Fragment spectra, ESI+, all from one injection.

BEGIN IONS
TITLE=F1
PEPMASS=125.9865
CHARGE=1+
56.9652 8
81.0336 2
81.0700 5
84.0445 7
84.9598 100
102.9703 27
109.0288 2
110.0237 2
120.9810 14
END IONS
Likely calcium adduct ion: CaC3H4NO2+. Estimated probability 0.65. Observed at 89 s.

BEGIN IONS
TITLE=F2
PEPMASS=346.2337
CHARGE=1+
70.0654 9 C4H8N+
72.0811 19 C4H10N+
84.0809 9 C5H10N+
86.0965 100 C5H12N+
87.0998 5
129.1024 10 C6H13N2O+
130.0865 8 C6H12NO2+
147.1129 12 C6H15N2O2+
173.1287 13 C8H17N2O2+
199.1808 31 C11H23N2O+
201.1241 7 C9H17N2O3+
215.1391 6 C10H19N2O3+
227.1754 11 C12H23N2O2+
229.1188 7 C10H17N2O4+
END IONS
[M+H]+ of C16H31N3O5; a weak lead is Leu-Leu-Thr, CC(C)CC(N)C(=O)NC(CC(C)C)C(=O)NC(C(=O)O)C(C)O or something close to it. Estimated probability 0.50. Observed at 94 s.

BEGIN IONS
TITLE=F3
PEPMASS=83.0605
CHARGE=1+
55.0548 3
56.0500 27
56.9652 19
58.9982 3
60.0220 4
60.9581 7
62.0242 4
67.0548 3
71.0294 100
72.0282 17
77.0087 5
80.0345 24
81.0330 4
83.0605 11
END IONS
Tentative composition C4H7N2+. This spectrum alone may not be enough to confirm it. Some main peaks are unassigned, so the spectrum may be mixed. Observed at 95 s.

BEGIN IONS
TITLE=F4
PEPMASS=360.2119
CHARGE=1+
70.0654 10 C4H8N+
72.0810 15 C4H10N+
74.0603 9 C3H8NO+
84.0809 12 C5H10N+
86.0965 100 C5H12N+
129.1024 12 C6H13N2O+
130.0865 16 C6H12NO2+
147.1129 19 C6H15N2O2+
187.1443 20 C9H19N2O2+
199.1808 30 C11H23N2O+
200.1314 14 C13H16N2+•
203.1033 9 C8H15N2O4+
227.1753 11 C12H23N2O2+
307.1646 12 C16H23N2O4+
END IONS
[M+H]+ of C16H29N3O6; a weak lead is Leu-Asp-Ile, CCC(C)C(NC(=O)C(CC(=O)O)NC(=O)C(N)CC(C)C)C(=O)O or something close to it. Estimated probability 0.51. Observed at 95 s.

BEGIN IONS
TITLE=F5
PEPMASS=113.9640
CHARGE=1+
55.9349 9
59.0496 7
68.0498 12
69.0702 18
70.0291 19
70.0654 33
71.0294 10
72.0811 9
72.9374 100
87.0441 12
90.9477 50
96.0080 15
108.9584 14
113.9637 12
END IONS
Likely iron adduct ion: FeC2H4NO+. Estimated probability 0.97. Observed at 97 s.

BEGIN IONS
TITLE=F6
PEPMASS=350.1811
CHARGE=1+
70.0654 18 C4H8N+
72.0811 15 C4H10N+
84.0809 6 C5H10N+
86.0965 16 C5H12N+
111.0442 6 C6H7O2+
120.0809 17 C8H10N+
136.0759 10 C8H10NO+
141.0680 5
148.1334 6 C7H18NO2+
166.0862 6 C9H12NO2+
190.1438 5 C9H20NO3+
232.1545 6 C11H22NO4+
290.1595 13 C13H24NO6+
350.1805 100 C15H28NO8+ (precursor)
END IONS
Tentative composition C15H28NO8+. Estimated probability 0.86. Observed at 97 s.

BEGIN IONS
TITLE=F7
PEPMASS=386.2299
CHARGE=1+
70.0654 38 C4H8N+
72.0810 15 C4H10N+
84.0809 7 C5H10N+
86.0965 21 C5H12N+
110.0714 41 C5H8N3+
116.0710 7 C5H10NO2+
129.1025 7 C6H13N2O+
136.0761 8 C8H10NO+
156.0768 18 C6H10N3O2+
175.1195 10
217.1186 13 C9H17N2O4+
229.1545 13 C11H21N2O3+
340.2232 23 C17H30N3O4+
386.2286 100 C18H32N3O6+ (precursor)
END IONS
Ion C18H32N3O6+, likely [M+H]+ of C18H31N3O6; structure open. Estimated probability 0.85. Observed at 99 s.

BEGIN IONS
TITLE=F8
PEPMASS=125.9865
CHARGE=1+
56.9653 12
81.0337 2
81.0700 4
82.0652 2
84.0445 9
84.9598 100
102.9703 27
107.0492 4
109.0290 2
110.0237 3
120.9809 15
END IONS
Likely calcium adduct ion: CaC3H4NO2+. Estimated probability 0.65. Observed at 101 s.

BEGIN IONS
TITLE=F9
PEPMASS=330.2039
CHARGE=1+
70.0655 99 C4H8N+
72.0811 56 C4H10N+
84.0809 41 C5H10N+
86.0965 100 C5H12N+
101.0711 23 C4H9N2O+
116.0708 40 C5H10NO2+
123.0442 33 C7H7O2+
129.1025 41 C6H13N2O+
173.1286 63 C8H17N2O2+
187.1444 88 C9H19N2O2+
199.1081 29 C9H15N2O3+
201.1239 27 C9H17N2O3+
215.1391 21 C10H19N2O3+
229.1547 25 C11H21N2O3+
END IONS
Ion C15H28N3O5+, likely [M+H]+ of C15H27N3O5; structure open. Estimated probability 0.95. Observed at 103 s.
Candidates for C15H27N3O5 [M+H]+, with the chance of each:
- Thr-Ile-Pro, CCC(C)C(NC(=O)C(N)C(C)O)C(=O)N1CCCC1C(=O)O 10%
- Thr-Leu-Pro, CC(C)CC(NC(=O)C(N)C(C)O)C(=O)N1CCCC1C(=O)O 7%
- something else 83%

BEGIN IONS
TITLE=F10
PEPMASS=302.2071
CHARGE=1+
70.0654 13 C4H8N+
72.0810 16 C4H10N+
74.0602 5 C3H8NO+
84.0444 5 C4H6NO+
84.0808 6 C5H10N+
86.0965 95 C5H12N+
87.0997 7
110.0714 12 C5H8N3+
129.1024 4 C6H13N2O+
137.0599 7 C8H9O2+
157.1335 100 C8H17N2O+
158.1372 10
185.1287 28 C9H17N2O2+
199.1807 4 C11H23N2O+
END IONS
[M+H]+ of C14H27N3O4; a weak lead is Ala-Ile-Val, CCC(C)C(NC(=O)C(C)N)C(=O)NC(C(=O)O)C(C)C or something close to it. Estimated probability 0.55. Observed at 105 s.
Candidates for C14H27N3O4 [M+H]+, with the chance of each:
- Ala-Ile-Val, CCC(C)C(NC(=O)C(C)N)C(=O)NC(C(=O)O)C(C)C 55%
- Ala-Leu-Val, CC(C)CC(NC(=O)C(C)N)C(=O)NC(C(=O)O)C(C)C 6%
- something else 39%

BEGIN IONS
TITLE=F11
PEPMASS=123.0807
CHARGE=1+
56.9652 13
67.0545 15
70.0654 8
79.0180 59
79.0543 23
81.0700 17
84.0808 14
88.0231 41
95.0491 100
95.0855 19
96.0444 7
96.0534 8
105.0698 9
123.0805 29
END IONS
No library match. No formula scored well. Losses from the precursor: CO to 95.0855, C2H4 to 95.0491, C2H2O to 81.0700. Small ions: 105.0698 C8H9+, 95.0855 C7H11+, 81.0700 C6H9+, 79.0543 C6H7+, 79.0180 C5H3O+, 67.0545 C5H7+. Observed at 113 s.

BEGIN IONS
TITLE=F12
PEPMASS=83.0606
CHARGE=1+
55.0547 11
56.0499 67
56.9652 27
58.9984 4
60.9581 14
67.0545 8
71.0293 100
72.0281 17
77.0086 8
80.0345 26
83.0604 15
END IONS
Composition C4H7N2+; not identified further. A better scan would help confirm this. Some main peaks are unassigned, so the spectrum may be mixed. Observed at 119 s.

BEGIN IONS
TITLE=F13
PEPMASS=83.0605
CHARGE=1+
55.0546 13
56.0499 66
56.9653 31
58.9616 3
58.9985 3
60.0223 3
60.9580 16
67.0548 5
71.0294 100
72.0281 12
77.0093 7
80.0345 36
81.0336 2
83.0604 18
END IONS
Composition C4H7N2+; not identified further. A better scan would help confirm this. Some main peaks are unassigned, so the spectrum may be mixed. Observed at 131 s.

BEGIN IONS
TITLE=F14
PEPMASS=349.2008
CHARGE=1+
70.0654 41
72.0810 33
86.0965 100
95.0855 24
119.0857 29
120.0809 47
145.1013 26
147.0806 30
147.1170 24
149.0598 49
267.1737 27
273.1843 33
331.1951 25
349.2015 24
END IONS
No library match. No formula scored well. Small ions: 147.1170 C11H15+, 145.1013 C11H13+, 120.0809 C8H10N+, 119.0857 C9H11+, 95.0855 C7H11+, 86.0965 C5H12N+, 72.0810 C4H10N+, 70.0654 C4H8N+. Observed at 133 s.

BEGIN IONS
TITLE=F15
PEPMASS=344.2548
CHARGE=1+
70.0654 7 C4H8N+
72.0810 19 C4H10N+
74.0602 5 C3H8NO+
86.0964 100 C5H12N+
87.0996 5
142.1228 4 C8H16NO+
185.1650 24 C10H21N2O+
187.1442 32 C9H19N2O2+
199.1807 17 C11H23N2O+
213.1598 9 C11H21N2O2+
215.1390 13 C10H19N2O3+
227.1753 6 C12H23N2O2+
233.1490 5 C10H21N2O4+
281.1525 4
END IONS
[M+H]+ of C17H33N3O4; a weak lead is Val-Leu-Ile, CCC(C)C(NC(=O)C(CC(C)C)NC(=O)C(N)C(C)C)C(=O)O or something close to it. Estimated probability 0.51. Observed at 143 s.
Candidates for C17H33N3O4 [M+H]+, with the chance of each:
- Val-Ile-Ile, CCC(C)C(NC(=O)C(NC(=O)C(N)C(C)C)C(C)CC)C(=O)O 6%
- Val-Ile-Leu, CCC(C)C(NC(=O)C(N)C(C)C)C(=O)NC(CC(C)C)C(=O)O 4%
- Val-Leu-Ile, CCC(C)C(NC(=O)C(CC(C)C)NC(=O)C(N)C(C)C)C(=O)O 3%
- something else 87%

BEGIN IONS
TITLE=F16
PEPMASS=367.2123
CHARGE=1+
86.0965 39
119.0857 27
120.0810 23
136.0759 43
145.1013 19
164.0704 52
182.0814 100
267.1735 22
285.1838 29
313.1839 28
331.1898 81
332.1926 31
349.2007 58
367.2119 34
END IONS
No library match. No formula scored well. Losses from the precursor: H2O to 349.2007, 2 H2O to 331.1898. Small ions: 145.1013 C11H13+, 120.0810 C8H10N+, 119.0857 C9H11+, 86.0965 C5H12N+. Observed at 146 s.

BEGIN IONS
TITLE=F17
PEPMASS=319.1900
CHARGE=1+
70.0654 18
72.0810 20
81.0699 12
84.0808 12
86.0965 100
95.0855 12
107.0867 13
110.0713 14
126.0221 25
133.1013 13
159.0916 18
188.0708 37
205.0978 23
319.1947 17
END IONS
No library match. No formula scored well. Small ions: 159.0916 C10H11N2+, 107.0867 C8H11+, 95.0855 C7H11+, 86.0965 C5H12N+, 84.0808 C5H10N+, 81.0699 C6H9+, 72.0810 C4H10N+, 70.0654 C4H8N+. Observed at 151 s.

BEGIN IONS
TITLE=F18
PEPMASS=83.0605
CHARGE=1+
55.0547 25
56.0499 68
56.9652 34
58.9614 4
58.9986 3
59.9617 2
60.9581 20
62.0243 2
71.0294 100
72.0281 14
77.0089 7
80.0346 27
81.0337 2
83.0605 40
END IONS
Composition C4H7N2+; not identified further. A better scan would help confirm this. Some main peaks are unassigned, so the spectrum may be mixed. Observed at 153 s.

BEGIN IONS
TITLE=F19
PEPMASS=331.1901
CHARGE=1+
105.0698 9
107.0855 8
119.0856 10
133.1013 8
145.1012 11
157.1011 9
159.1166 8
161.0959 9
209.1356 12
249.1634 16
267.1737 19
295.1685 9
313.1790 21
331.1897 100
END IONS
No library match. No formula scored well. Losses from the precursor: H2O to 313.1790, 2 H2O to 295.1685, CH2O2 + H2O to 267.1737. Small ions: 159.1166 C12H15+, 157.1011 C12H13+, 145.1012 C11H13+, 119.0856 C9H11+, 107.0855 C8H11+, 105.0698 C8H9+. Observed at 155 s.

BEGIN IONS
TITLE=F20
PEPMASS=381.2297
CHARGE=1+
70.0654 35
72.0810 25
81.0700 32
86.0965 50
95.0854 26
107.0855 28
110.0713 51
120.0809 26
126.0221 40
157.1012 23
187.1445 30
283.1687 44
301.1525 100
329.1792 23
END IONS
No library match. No formula scored well. Small ions: 157.1012 C12H13+, 120.0809 C8H10N+, 107.0855 C8H11+, 95.0854 C7H11+, 86.0965 C5H12N+, 81.0700 C6H9+, 72.0810 C4H10N+, 70.0654 C4H8N+. Observed at 155 s.

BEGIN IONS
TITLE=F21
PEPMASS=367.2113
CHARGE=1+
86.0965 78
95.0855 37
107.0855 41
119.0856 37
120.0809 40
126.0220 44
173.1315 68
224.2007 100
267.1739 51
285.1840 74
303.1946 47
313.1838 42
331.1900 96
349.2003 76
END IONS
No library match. Ranked ion formulas (unconfirmed): C21H27N4O2+ (95% of fragment height). Losses from the precursor: H2O to 349.2003, 2 H2O to 331.1900, CH2O2 + H2O to 303.1946. Small ions: 120.0809 C8H10N+, 119.0856 C9H11+, 107.0855 C8H11+, 95.0855 C7H11+, 86.0965 C5H12N+. Observed at 156 s.

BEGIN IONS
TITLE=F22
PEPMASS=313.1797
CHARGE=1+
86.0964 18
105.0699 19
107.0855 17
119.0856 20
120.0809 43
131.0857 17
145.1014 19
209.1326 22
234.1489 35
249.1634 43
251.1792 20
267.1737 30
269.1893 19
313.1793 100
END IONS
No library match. No formula scored well. Losses from the precursor: CO2 to 269.1893, CH2O2 to 267.1737, CH2O2 + H2O to 249.1634. Small ions: 145.1014 C11H13+, 131.0857 C10H11+, 120.0809 C8H10N+, 119.0856 C9H11+, 107.0855 C8H11+, 105.0699 C8H9+, 86.0964 C5H12N+. Observed at 158 s.

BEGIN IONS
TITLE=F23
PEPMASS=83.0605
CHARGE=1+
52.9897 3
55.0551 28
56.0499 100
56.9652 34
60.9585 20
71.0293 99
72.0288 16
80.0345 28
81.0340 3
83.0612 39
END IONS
Composition C4H7N2+; not identified further. A better scan would help confirm this. Some main peaks are unassigned, so the spectrum may be mixed. Observed at 163 s.

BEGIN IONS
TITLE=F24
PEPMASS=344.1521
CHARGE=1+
72.0810 50 C4H10N+
86.0964 100 C5H12N+
95.0855 14 C7H11+
119.0857 14 C9H11+
126.0221 21 C2H8NO3S+
135.0805 28 C9H11O+
177.1274 75 C12H17O+
185.1650 67
191.1432 26 C13H19O+
193.1589 92 C13H21O+
194.1621 14
213.1598 27
219.1379 74 C14H19O2+
344.1526 41 C16H26NO5S+ (precursor)
END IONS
Ion C16H26NO5S+, likely [M+H]+ of C16H25NO5S; structure open. Estimated probability 0.73. Observed at 164 s.

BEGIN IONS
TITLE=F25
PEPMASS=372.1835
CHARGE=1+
86.0965 33 C5H12N+
93.0699 32 C7H9+
95.0855 29 C7H11+
107.0855 31 C8H11+
119.0856 32 C9H11+
121.1012 37
126.0220 100 C2H8NO3S+
145.1013 33 C11H13+
151.0753 43 C9H11O2+
201.1642 34 C15H21+
205.1588 67 C14H21O+
229.1587 32 C16H21O+
247.1727 86 C13H27O2S+
372.1842 44 C18H30NO5S+ (precursor)
END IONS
Tentatively the lipid FA 16:4;O amide of taurine (C18H29NO5S, [M+H]+). Estimated probability 0.64. Observed at 165 s.

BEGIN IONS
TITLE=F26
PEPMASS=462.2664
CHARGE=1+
81.0700 19 C6H9+
126.0221 100 C2H8NO3S+
133.1013 14
159.1168 25 C12H15+
161.1324 16 C12H17+
185.1323 14 C14H17+
199.1484 30 C15H19+
208.0639 26 C7H14NO4S+
209.1326 22 C16H17+
213.1637 20 C16H21+
227.1432 19 C16H19O+
319.2416 26 C24H31+
337.2518 47 C24H33O+
462.2670 46 C26H40NO4S+ (precursor)
END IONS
Tentative composition C26H40NO4S+. Estimated probability 0.64. Observed at 168 s.

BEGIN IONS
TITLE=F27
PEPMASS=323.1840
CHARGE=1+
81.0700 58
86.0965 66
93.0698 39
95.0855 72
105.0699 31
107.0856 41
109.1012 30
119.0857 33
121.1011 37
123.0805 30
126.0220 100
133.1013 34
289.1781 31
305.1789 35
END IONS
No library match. No formula scored well. Small ions: 119.0857 C9H11+, 109.1012 C8H13+, 107.0856 C8H11+, 105.0699 C8H9+, 95.0855 C7H11+, 93.0698 C7H9+, 86.0965 C5H12N+, 81.0700 C6H9+. Observed at 169 s.

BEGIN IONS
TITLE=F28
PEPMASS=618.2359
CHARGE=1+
70.0654 5 C4H8N+
86.0964 6 C5H12N+
148.0040 100
337.2531 4
359.2345 4
395.2553 27
396.2590 7
484.2495 15
485.2515 5
502.2602 16
503.2637 5
520.2704 22 C26H43NNaO6S+
521.2739 7
538.2802 5 C26H45NNaO7S+
END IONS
[M+Na]+ of C26H45NO10S2; a weak lead is 3-Sulfocholyltaurine, CC(CCC(=O)NCCS(=O)(=O)O)C1CCC2C3C(O)CC4CC(OS(=O)(=O)O)CCC4(C)C3CC(O)C12C or something close to it. Estimated probability 0.52. Observed at 172 s.
Candidates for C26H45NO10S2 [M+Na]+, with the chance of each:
- 3-Sulfocholyltaurine, CC(CCC(=O)NCCS(=O)(=O)O)C1CCC2C3C(O)CC4CC(OS(=O)(=O)O)CCC4(C)C3CC(O)C12C 14%
- CC(CCC(=O)NCCS(=O)(=O)O)C1CCC2C3C(OS(=O)(=O)O)CC4CC(O)CCC4(C)C3CC(O)C12C 9%
- CC(CCC(=O)NCCS(=O)(=O)O)C1CCC2C3C(OS(=O)(=O)O)C(O)C4CC(O)CCC4(C)C3CCC12C 7%
- something else 70%

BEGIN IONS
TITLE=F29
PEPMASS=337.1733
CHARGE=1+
81.0699 4 C6H9+
86.0965 6 C5H12N+
120.0809 7 C8H10N+
124.0758 16 C7H10NO+
126.0220 21
136.0758 9 C8H10NO+
143.1180 6 C7H15N2O+
164.0705 100 C9H10NO2+
165.0741 9
182.0813 98 C9H12NO3+
183.0848 10
209.1326 8 C16H17+
302.1412 19
320.1520 9
END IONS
Ion C17H25N2O5+, likely [M+H]+ of C17H24N2O5; structure open. A better scan would help confirm this. Estimated probability 0.72. Observed at 173 s.

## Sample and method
Sample origin: Mus musculus
Instrument: Q-Exactive
Preparation in this study: Fecal pellets extracted with 50/50 water/methanol; LC-MS/MS on a Q-Exactive.
This injection: time: collection 5; cage: 9; medium: high-fat diet; genotype: LDLR knockout; latitude and longitude as deposited: 32.84 N, 117.26 W; setting: In chamber; dose: 4 weeks; extract: 50/50 water/methanol; treatment: intermittent hypoxia (IHH); material: feces
Title: Mouse Fecal Metabolites
